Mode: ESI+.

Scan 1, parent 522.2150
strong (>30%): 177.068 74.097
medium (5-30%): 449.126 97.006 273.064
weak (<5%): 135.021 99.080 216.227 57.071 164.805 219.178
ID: Fragments with one fitting formula: 74.097 C4H12N+. Candidate ion formulas, none certain: C29H33ClN3O4+ 0.08. Observed at 3.7 min.

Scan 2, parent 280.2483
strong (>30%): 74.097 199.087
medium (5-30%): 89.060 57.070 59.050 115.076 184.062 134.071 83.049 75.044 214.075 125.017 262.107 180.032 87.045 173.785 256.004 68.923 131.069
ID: Fragments with one fitting formula: 75.044 C3H7O2+. Observed at 3.7 min.

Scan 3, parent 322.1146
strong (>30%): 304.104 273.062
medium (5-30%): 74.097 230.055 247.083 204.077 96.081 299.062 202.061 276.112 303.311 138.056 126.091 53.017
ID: Ion formula probably C13H16N5O5+. Observed at 3.8 min.
Peak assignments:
304.104 C13H14N5O4+
273.062 C12H9N4O4+
247.083 C11H11N4O3+
230.055 C11H8N3O3+
204.077 C10H10N3O2+
202.061 C10H8N3O2+
138.056 C7H8NO2+
126.091 C7H12NO+
96.081 C6H10N+

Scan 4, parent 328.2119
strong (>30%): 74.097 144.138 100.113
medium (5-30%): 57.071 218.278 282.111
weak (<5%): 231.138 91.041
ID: Ion formula probably C17H30NO5+. Observed at 3.9 min.
Peak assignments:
231.138 C15H19O2+
144.138 C8H18NO+
100.113 C6H14N+
74.097 C4H12N+
57.071 C4H9+

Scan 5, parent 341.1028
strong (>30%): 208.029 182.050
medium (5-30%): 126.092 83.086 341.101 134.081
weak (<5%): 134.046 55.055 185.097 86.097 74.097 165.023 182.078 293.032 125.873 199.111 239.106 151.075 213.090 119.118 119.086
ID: Fragments with one fitting formula: 83.086 C6H11+. Observed at 3.9 min.

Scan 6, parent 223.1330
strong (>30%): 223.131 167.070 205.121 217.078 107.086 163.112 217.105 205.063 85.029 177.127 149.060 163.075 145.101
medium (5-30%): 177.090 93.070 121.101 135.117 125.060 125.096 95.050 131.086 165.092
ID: Precursor loses CH2O2 to 177.127, C2H6O to 177.090, C4H8 to 167.070, C2H4O2 to 163.112. Fragments with one fitting formula: 165.092 C10H13O2+, 163.112 C11H15O+, 145.101 C11H13+, 135.117 C10H15+, 131.086 C10H11+, 125.096 C8H13O+, 125.060 C7H9O2+, 121.101 C9H13+, 107.086 C8H11+, 95.050 C6H7O+, 93.070 C7H9+, 85.029 C4H5O2+. Observed at 3.9 min.

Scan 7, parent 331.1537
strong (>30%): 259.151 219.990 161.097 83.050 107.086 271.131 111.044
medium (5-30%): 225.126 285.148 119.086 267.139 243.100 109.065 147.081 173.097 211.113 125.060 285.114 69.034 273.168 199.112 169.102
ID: Ion formula probably C19H23O5+. Observed at 4.1 min.
Peak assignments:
285.148 C18H21O3+
267.139 C18H19O2+
211.113 C15H15O+
199.112 C14H15O+
173.097 C12H13O+
169.102 C13H13+
161.097 C11H13O+
147.081 C10H11O+
125.060 C7H9O2+
119.086 C9H11+
111.044 C6H7O2+
109.065 C7H9O+
107.086 C8H11+
83.050 C5H7O+
69.034 C4H5O+

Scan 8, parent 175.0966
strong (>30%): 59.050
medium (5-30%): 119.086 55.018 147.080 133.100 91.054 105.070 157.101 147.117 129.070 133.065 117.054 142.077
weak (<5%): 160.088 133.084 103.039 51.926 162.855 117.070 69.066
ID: Likely formula C8H14O4 ([M+H]+, ion C8H15O4+). Observed at 4.3 min.
Peak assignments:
117.054 C5H9O3+
103.039 C4H7O3+
91.054 C7H7+
59.050 C3H7O+
55.018 C3H3O+

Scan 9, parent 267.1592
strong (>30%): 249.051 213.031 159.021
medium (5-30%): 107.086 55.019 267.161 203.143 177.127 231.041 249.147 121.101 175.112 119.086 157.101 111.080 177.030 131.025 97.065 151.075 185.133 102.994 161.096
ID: The ion is C15H23O4+. Observed at 4.8 min.

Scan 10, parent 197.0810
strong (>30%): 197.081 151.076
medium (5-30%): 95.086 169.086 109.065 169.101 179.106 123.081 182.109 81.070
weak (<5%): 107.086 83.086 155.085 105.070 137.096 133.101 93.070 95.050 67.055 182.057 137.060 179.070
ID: Tentatively Cantharidin, CC12C(=O)OC(=O)C1(C)C1CCC2O1 or a related isomer (C10H12O4, [M+H]+). Observed at 4.9 min.
Possible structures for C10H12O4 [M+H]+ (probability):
0.32 Cantharidin, CC12C(=O)OC(=O)C1(C)C1CCC2O1
0.08 1,6-dimethyl-4,10-dioxatricyclo[5.2.1.02,6]decane-3,5-dione, CC12CCC(O1)C1(C)C(=O)OC(=O)C21
0.06 3,3,6,6-tetramethylcyclohexane-1,2,4,5-tetrone, CC1(C)C(=O)C(=O)C(C)(C)C(=O)C1=O
0.04 CC1(C)C2CCC1(C(=O)O)C(=O)C2=O
0.03 CC12CCC(C(=O)C1=O)C2(C)C(=O)O
0.47 other
Peak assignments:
197.081 precursor
179.070 C10H11O3+
169.086 C9H13O3+
151.076 C9H11O2+
137.060 C8H9O2+
123.081 C8H11O+
109.065 C7H9O+
107.086 C8H11+
105.070 C8H9+
95.086 C7H11+
95.050 C6H7O+
93.070 C7H9+
83.086 C6H11+
81.070 C6H9+
67.055 C5H7+

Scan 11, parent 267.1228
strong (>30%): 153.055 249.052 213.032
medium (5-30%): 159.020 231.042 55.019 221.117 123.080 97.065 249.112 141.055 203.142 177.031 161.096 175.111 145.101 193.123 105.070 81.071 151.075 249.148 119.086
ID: Likely formula C14H18O5 ([M+H]+, ion C14H19O5+). Observed at 4.9 min.
Peak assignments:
249.112 C14H17O4+
221.117 C13H17O3+
193.123 C12H17O2+
175.111 C12H15O+
161.096 C11H13O+
153.055 C8H9O3+
151.075 C9H11O2+
145.101 C11H13+
141.055 C7H9O3+
123.080 C8H11O+
119.086 C9H11+
105.070 C8H9+
97.065 C6H9O+
81.071 C6H9+
55.019 C3H3O+

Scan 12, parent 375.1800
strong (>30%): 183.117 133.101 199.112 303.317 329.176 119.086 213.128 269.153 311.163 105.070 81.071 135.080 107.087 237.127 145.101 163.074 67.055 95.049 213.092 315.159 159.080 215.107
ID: Likely formula C21H26O6 ([M+H]+, ion C21H27O6+). Observed at 5.1 min.
Possible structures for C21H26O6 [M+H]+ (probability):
0.16 CC(C)C12OC1C1OC13C1(C)CCC4=C(COC(=O)C4)C1CC1OC13C2O
0.09 CC1OC(=O)C2=C1C1CC3OC34C(O)C3(C(C)C)OC3C3OC34C1(C)CC2
0.08 CC(C)C12OC1C1OC13C1(C)CCC4=C(COC4=O)C1CC1OC13C2(C)O
0.07 COC1C2(C(C)C)OC2C2OC23C2(C)CCC4=C(COC4=O)C2CC2OC213
0.06 CC1(C)OC2CC(=O)OCC23C1CC(=O)C1(C)C2=CC(=O)OCC2CCC13
0.54 other
Peak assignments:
329.176 C20H25O4+
315.159 C19H23O4+
269.153 C18H21O2+
237.127 C17H17O+
215.107 C14H15O2+
213.128 C15H17O+
213.092 C14H13O2+
199.112 C14H15O+
183.117 C14H15+
159.080 C11H11O+
145.101 C11H13+
135.080 C9H11O+
133.101 C10H13+
119.086 C9H11+
107.087 C8H11+
105.070 C8H9+
95.049 C6H7O+
81.071 C6H9+
67.055 C5H7+

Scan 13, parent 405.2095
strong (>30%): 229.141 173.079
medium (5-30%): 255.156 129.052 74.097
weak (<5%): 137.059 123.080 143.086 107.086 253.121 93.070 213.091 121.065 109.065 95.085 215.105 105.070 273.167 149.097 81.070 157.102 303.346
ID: Fragments with one fitting formula: 74.097 C4H12N+. Candidate ion formulas, none certain: C17H34NaO9+ 0.28. Observed at 5.1 min.

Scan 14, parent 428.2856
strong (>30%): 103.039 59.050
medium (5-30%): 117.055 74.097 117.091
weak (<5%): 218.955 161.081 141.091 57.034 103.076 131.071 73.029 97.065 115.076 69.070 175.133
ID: [M+NH4]+ of C19H38O9; best candidate, uncertain: COCCOCCOCCOCCOCCOCCOCC(=O)OC(C)(C)C. Likely class: Carboxylic acids and derivatives. Observed at 5.3 min.
Possible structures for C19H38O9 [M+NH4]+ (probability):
0.66 COCCOCCOCCOCCOCCOCCOCC(=O)OC(C)(C)C
0.34 other
Peak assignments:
117.091 C6H13O2+
117.055 C5H9O3+
103.039 C4H7O3+
59.050 C3H7O+

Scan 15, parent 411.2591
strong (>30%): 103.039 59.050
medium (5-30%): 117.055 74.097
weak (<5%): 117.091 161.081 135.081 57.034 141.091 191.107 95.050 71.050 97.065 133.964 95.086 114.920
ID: Ion formula probably C19H39O9+. This ion alone may not settle the call. Observed at 5.3 min.
Peak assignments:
117.055 C5H9O3+
103.039 C4H7O3+
59.050 C3H7O+

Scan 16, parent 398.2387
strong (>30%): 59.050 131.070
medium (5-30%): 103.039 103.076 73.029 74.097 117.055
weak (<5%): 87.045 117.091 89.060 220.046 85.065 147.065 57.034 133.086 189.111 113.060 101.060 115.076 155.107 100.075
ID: Likely formula C17H32O9 ([M+NH4]+, ion C17H36NO9+). Observed at 5.4 min.
Peak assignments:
131.070 C6H11O3+
117.055 C5H9O3+
103.076 C5H11O2+
103.039 C4H7O3+
87.045 C4H7O2+
73.029 C3H5O2+
59.050 C3H7O+

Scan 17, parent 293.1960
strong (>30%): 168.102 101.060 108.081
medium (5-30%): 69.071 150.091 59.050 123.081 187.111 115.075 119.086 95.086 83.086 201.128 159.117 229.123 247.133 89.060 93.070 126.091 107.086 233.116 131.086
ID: Ion formula probably C14H29O6+. Much of the strong signal is not assigned to this ion. Observed at 5.4 min.

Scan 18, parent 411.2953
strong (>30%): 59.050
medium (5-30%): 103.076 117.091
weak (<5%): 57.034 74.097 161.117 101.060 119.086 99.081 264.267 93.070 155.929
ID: Likely formula C20H42O8 ([M+H]+, ion C20H43O8+). Observed at 5.6 min.
Peak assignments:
117.091 C6H13O2+
103.076 C5H11O2+
59.050 C3H7O+
57.034 C3H5O+

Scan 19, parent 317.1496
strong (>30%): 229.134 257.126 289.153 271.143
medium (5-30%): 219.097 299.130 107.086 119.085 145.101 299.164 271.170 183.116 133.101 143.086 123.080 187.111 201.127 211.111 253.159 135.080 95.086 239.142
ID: Ion formula probably C17H21N2O4+. Observed at 5.6 min.
Peak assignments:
229.134 C14H17N2O+
201.127 C14H17O+
187.111 C13H15O+
183.116 C14H15+
145.101 C11H13+
143.086 C11H11+
135.080 C9H11O+
133.101 C10H13+
123.080 C8H11O+
119.085 C9H11+
107.086 C8H11+
95.086 C7H11+

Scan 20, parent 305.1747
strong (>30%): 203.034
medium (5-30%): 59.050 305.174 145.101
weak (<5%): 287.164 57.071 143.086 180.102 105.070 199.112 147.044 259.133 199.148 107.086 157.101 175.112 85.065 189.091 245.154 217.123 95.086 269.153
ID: The ion is C18H25O4+. Much of the strong signal is not assigned to this ion. Observed at 5.7 min.

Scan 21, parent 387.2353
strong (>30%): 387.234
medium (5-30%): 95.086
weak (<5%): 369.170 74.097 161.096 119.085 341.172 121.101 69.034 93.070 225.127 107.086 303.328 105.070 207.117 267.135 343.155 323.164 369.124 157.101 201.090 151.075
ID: Likely formula C18H36O7 ([M+Na]+, ion C18H36NaO7+). This ion alone may not settle the call. Observed at 5.7 min.
Peak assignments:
387.234 precursor
161.096 C11H13O+
157.101 C12H13+
151.075 C9H11O2+
121.101 C9H13+
119.085 C9H11+
107.086 C8H11+
105.070 C8H9+
95.086 C7H11+
93.070 C7H9+
69.034 C4H5O+

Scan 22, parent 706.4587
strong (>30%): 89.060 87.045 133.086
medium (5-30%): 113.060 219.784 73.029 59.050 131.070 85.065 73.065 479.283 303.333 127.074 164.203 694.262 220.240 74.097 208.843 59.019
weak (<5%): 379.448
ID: Ion formula probably C32H68NO15+. Observed at 6.0 min.
Peak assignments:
133.086 C6H13O3+
131.070 C6H11O3+
113.060 C6H9O2+
89.060 C4H9O2+
87.045 C4H7O2+
85.065 C5H9O+
73.065 C4H9O+
73.029 C3H5O2+
59.050 C3H7O+

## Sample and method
Source given for the study: environmental samples
Instrument: Q Exactive HF
Preparation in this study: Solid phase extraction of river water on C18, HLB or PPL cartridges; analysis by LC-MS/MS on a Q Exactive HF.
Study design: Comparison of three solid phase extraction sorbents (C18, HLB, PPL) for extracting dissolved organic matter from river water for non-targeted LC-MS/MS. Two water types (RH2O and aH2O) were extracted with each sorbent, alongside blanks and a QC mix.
Material: river water dissolved organic matter
Extract: HLB solid phase extraction
Dataset: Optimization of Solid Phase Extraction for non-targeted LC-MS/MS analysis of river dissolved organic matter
